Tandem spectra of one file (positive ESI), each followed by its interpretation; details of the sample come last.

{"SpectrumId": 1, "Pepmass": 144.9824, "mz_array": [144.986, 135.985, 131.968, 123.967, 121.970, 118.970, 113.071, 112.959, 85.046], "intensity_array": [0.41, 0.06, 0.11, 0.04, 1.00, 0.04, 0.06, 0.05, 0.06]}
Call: Likely inorganic or metal-containing ion. (p = 0.80). Retention 503 s.

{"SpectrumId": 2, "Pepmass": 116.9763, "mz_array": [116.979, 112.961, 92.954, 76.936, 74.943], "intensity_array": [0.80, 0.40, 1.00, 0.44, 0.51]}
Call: Likely inorganic or metal-containing ion. (p = 0.80). Retention 520 s.

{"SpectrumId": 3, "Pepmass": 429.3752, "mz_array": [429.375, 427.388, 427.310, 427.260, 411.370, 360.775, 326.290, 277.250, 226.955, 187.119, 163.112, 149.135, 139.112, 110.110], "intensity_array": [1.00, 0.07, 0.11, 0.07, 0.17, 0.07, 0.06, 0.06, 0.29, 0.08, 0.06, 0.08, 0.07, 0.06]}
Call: Tentative composition C29H49O2+. This scan alone may not settle the call. Retention 507 s.

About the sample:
Sample origin: Homo sapiens
Acquired on: impact
Preparation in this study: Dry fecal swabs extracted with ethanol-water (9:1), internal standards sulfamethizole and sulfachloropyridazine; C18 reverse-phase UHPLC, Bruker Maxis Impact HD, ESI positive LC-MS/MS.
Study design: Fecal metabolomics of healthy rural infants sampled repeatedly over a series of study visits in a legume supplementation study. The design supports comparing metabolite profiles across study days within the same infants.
Time: day 18
Method: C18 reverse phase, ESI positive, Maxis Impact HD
Material: feces
Clinical group: healthy
Extract: ethanol-water (9:1)
Title: Malawi Legume Study
Tags: Stool, metabolomics
